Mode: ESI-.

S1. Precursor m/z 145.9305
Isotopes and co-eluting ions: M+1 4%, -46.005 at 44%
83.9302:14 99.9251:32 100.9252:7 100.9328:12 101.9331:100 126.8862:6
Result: Reads as inorganic or metal-containing ion. Confidence 0.80. RT = 4.9 min Collision energy 35.

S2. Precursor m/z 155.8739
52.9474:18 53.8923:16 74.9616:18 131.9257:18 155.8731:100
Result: Reads as inorganic or metal-containing ion. Confidence 0.65. RT = 4.9 min Collision energy 35.

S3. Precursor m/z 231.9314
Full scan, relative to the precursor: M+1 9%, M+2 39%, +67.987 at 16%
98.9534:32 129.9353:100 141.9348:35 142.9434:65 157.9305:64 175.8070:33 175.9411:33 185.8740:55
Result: Reads as inorganic or metal-containing ion. Confidence 0.80. RT = 4.9 min Collision energy 35.

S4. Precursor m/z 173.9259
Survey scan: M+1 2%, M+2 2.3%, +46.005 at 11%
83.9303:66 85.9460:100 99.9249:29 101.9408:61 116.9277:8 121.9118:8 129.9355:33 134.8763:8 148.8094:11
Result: Reads as inorganic or metal-containing ion. Confidence 0.80. RT = 4.9 min Collision energy 35.

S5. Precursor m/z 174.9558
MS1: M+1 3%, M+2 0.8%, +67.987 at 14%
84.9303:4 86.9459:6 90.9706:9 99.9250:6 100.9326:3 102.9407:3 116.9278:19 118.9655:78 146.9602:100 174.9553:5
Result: Probably not a sample metabolite as such: calcium adduct ion, CaC3H3O6-. Confidence 0.89. RT = 4.9 min Collision energy 35.

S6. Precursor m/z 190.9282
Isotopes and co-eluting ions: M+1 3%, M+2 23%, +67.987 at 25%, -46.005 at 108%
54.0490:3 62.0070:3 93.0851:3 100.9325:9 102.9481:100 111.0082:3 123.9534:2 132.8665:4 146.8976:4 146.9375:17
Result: Reads as inorganic or metal-containing ion. Confidence 0.80. RT = 4.9 min Collision energy 35.

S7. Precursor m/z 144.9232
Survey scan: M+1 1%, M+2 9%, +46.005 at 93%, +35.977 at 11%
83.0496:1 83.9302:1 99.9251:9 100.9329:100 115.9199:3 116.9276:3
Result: Reads as inorganic or metal-containing ion. Confidence 0.80. RT = 4.9 min Collision energy 35.

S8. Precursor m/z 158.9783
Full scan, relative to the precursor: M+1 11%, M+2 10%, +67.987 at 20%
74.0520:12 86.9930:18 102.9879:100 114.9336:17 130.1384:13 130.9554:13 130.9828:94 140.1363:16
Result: Probably not a sample metabolite as such: magnesium adduct ion, MgC3H3O6-. Confidence 0.86. RT = 4.9 min Collision energy 35.

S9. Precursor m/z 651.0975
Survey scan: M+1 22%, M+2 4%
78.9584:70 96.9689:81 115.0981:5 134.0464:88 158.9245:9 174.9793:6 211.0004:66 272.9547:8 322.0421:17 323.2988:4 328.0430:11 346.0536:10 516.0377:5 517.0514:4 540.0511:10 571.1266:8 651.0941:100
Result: Ion C19H25N8O14P2-, likely [M-H]- of C19H26N8O14P2; structure open. Confidence 0.99. RT = 4.9 min Collision energy 35.
Peak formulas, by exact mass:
78.9584 O3P-
96.9689 H2O4P-
115.0981 C4H11N4-
134.0464 C5H4N5-
174.9793 C5H4O5P-
211.0004 C5H8O7P-
540.0511 C15H20N5O13P2-
571.1266 C19H24N8O11P-
651.0941 C19H25N8O14P2- precursor
Candidates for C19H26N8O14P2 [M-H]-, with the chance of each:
Nc1ccn(C2OC(COP(=O)(O)OC3C(CO)OC(n4cnc5c(N)ncnc54)C3O)C(OP(=O)(O)O)C2O)c(=O)n1 17%
Nc1ccn(C2OC(COP(=O)(O)OC3C(COP(=O)(O)O)OC(n4cnc5c(N)ncnc54)C3O)C(O)C2O)c(=O)n1 6%
Nc1ccn(C2OC(CO)C(OP(=O)(O)OCC3OC(n4cnc5c(N)ncnc54)C(O)C3OP(=O)(O)O)C2O)c(=O)n1 (in silico) 5%
Nc1ccn(C2OC(COP(=O)(O)OC3C(CO)OC(n4cnc5c(N)ncnc54)C3OP(=O)(O)O)C(O)C2O)c(=O)n1 4%
none of these 68%

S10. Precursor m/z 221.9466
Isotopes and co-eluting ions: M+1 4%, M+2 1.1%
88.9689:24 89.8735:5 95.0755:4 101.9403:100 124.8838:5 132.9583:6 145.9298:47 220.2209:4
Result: Reads as inorganic or metal-containing ion. Confidence 0.80. RT = 4.9 min Collision energy 35.

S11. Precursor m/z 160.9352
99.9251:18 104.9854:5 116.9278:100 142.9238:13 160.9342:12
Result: Reads as inorganic or metal-containing ion. Confidence 0.80. RT = 4.9 min Collision energy 35.

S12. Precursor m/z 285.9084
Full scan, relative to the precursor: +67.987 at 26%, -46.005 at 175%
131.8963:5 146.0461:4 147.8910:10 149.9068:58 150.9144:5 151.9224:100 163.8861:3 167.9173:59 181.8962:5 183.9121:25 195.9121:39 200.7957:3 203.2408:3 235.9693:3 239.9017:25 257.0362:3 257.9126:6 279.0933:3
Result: Reads as inorganic or metal-containing ion. Confidence 0.80. RT = 4.9 min Collision energy 35.

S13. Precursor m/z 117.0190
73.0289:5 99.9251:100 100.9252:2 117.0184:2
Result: The ion is C4H5O4-. The spectrum may be mixed. RT = 4.9 min Collision energy 35.

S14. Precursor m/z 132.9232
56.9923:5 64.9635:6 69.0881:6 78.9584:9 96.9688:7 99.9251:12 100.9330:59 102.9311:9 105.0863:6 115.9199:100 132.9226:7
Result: Reads as inorganic or metal-containing ion. Confidence 0.80. The spectrum may be mixed. RT = 4.9 min Collision energy 35.

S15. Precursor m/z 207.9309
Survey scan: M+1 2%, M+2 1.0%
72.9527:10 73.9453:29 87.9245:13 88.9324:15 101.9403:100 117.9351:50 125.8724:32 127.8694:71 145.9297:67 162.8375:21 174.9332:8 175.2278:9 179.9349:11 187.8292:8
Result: Reads as inorganic or metal-containing ion. Confidence 0.80. RT = 4.9 min Collision energy 35.

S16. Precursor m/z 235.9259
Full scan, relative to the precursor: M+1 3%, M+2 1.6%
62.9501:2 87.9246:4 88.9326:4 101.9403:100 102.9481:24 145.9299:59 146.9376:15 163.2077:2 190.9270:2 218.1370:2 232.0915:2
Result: Reads as inorganic or metal-containing ion. Confidence 0.80. RT = 4.9 min Collision energy 35.

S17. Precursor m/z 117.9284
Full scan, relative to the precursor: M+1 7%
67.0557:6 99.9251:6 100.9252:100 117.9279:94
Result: Reads as inorganic or metal-containing ion. A better scan would help confirm this. Confidence 0.78. RT = 4.9 min Collision energy 35.

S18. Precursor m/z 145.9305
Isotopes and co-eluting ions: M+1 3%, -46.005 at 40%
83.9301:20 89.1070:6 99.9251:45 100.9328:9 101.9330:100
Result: Reads as inorganic or metal-containing ion. Confidence 0.80. RT = 4.9 min Collision energy 35.

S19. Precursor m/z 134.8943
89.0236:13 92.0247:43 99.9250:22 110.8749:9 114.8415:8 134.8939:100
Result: No confident formula. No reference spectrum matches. The spectrum may be mixed. RT = 4.9 min Collision energy 35.

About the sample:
Organism: Homo sapiens
Instrument: Thermo Fusion Tribrid Orbitrap
Preparation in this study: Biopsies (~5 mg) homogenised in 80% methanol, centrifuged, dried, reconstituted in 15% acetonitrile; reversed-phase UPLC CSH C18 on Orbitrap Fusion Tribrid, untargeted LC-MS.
Clinical group: ulcerative colitis
Material: colon biopsy
Treatment: before FMT-AID
This injection: chromatography: Reversed phase; ACQUITY UPLC CSH C18 (100 x 1 mm, 1.7 um); factor: Pre-FMT
Project: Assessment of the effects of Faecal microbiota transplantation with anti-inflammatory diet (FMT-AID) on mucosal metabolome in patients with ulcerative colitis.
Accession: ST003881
